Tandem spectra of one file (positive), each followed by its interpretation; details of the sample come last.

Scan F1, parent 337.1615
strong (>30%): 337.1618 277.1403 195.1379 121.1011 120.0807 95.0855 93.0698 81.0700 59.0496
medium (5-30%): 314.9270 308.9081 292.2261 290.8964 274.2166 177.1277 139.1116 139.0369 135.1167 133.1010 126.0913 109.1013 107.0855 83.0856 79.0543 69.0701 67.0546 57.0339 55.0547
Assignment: Mass differences fit C2H4O2 to 277.1403. By mass alone: 135.1167 C10H15+, 121.1011 C9H13+, 120.0807 C8H10N+, 109.1013 C8H13+, 107.0855 C8H11+, 95.0855 C7H11+, 93.0698 C7H9+, 83.0856 C6H11+, 81.0700 C6H9+, 79.0543 C6H7+, 69.0701 C5H9+, 67.0546 C5H7+, 59.0496 C3H7O+, 57.0339 C3H5O+, 55.0547 C4H7+. Eluted at 4.0 min.

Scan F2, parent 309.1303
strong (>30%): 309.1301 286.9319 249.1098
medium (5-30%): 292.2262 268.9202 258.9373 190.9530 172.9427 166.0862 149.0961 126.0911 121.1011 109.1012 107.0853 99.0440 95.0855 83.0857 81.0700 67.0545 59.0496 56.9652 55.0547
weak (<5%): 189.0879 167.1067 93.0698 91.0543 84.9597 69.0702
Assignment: Likely formula C14H22O6 ([M+Na]+, ion C14H22NaO6+). Estimated probability 0.75. Eluted at 4.0 min.
Annotated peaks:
  55.0547 C4H7+
  59.0496 C3H7O+
  67.0545 C5H7+
  69.0702 C5H9+
  81.0700 C6H9+
  83.0857 C6H11+
  91.0543 C7H7+
  93.0698 C7H9+
  95.0855 C7H11+
  99.0440 C5H7O2+
  107.0853 C8H11+
  109.1012 C8H13+
  121.1011 C9H13+
  149.0961 C10H13O+
  167.1067 C10H15O2+
  189.0879 C10H14NaO2+
  249.1098 C12H18NaO4+ (loss of C2H4O2)
  309.1301 C14H22NaO6+ precursor

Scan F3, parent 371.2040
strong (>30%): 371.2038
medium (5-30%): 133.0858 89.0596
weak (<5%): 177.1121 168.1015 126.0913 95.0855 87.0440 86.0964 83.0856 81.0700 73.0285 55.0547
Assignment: By mass alone: 95.0855 C7H11+, 89.0596 C4H9O2+, 87.0440 C4H7O2+, 86.0964 C5H12N+, 83.0856 C6H11+, 81.0700 C6H9+, 55.0547 C4H7+. Eluted at 3.9 min.

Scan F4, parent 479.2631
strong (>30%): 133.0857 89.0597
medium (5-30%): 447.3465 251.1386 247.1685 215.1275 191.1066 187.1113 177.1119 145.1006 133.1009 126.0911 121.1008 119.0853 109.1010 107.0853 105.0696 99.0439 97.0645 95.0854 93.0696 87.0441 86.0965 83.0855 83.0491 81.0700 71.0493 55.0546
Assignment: By mass alone: 145.1006 C11H13+, 121.1008 C9H13+, 119.0853 C9H11+, 109.1010 C8H13+, 107.0853 C8H11+, 105.0696 C8H9+, 95.0854 C7H11+, 93.0696 C7H9+, 89.0597 C4H9O2+, 87.0441 C4H7O2+, 86.0965 C5H12N+, 83.0855 C6H11+, 81.0700 C6H9+, 71.0493 C4H7O+, 55.0546 C4H7+. Eluted at 3.9 min.

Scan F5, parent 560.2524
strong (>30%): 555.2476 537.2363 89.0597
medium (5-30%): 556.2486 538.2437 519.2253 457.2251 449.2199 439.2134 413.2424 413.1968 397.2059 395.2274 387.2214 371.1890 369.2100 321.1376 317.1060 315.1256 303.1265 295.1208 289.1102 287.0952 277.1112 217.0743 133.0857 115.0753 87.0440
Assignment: By mass alone: 89.0597 C4H9O2+, 87.0440 C4H7O2+. Eluted at 3.8 min.

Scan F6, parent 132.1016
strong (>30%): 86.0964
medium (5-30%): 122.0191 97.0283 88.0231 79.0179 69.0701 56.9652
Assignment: Tentatively Leucine, CC(C)CC(N)C(=O)O or a related isomer (C6H13NO2, [M+H]+). Estimated probability 0.50. Eluted at 3.8 min.
Annotated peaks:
  69.0701 C5H9+ (loss of CH5NO2)
  86.0964 C5H12N+ (loss of CH2O2)
Chance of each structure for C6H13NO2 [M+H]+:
  Leucine, CC(C)CC(N)C(=O)O, p=50%
  Isoleucine, CCC(C)C(N)C(=O)O, p=8%
  Norleucine, CCCCC(N)C(=O)O, p=3%
  none of these, p=39%

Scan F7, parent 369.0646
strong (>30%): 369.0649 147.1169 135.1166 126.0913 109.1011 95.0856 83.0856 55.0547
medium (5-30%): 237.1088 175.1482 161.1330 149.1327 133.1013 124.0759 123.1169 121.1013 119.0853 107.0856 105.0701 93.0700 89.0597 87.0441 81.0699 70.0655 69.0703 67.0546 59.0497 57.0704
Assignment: By mass alone: 161.1330 C12H17+, 149.1327 C11H17+, 147.1169 C11H15+, 135.1166 C10H15+, 124.0759 C7H10NO+, 123.1169 C9H15+, 121.1013 C9H13+, 119.0853 C9H11+, 109.1011 C8H13+, 107.0856 C8H11+, 105.0701 C8H9+, 95.0856 C7H11+, 93.0700 C7H9+, 89.0597 C4H9O2+, 87.0441 C4H7O2+, 83.0856 C6H11+, 81.0699 C6H9+, 70.0655 C4H8N+, 69.0703 C5H9+, 67.0546 C5H7+, 59.0497 C3H7O+, 57.0704 C4H9+, 55.0547 C4H7+. Eluted at 3.9 min.

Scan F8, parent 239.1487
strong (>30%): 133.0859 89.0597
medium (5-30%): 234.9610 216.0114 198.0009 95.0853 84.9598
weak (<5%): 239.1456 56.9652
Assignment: Likely pentaethylene glycol, OCCOCCOCCOCCOCCO (C10H22O6, [M+H]+). Estimated probability 0.85. Eluted at 3.9 min.
Annotated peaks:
  89.0597 C4H9O2+ (piece *CCOCCO)
  95.0853 C7H11+
Chance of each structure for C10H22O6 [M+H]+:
  pentaethylene glycol, OCCOCCOCCOCCOCCO, p=85%
  none of these, p=15%

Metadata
Organism or sample type: Homo sapiens
Mass spectrometer: Q Exactive
Study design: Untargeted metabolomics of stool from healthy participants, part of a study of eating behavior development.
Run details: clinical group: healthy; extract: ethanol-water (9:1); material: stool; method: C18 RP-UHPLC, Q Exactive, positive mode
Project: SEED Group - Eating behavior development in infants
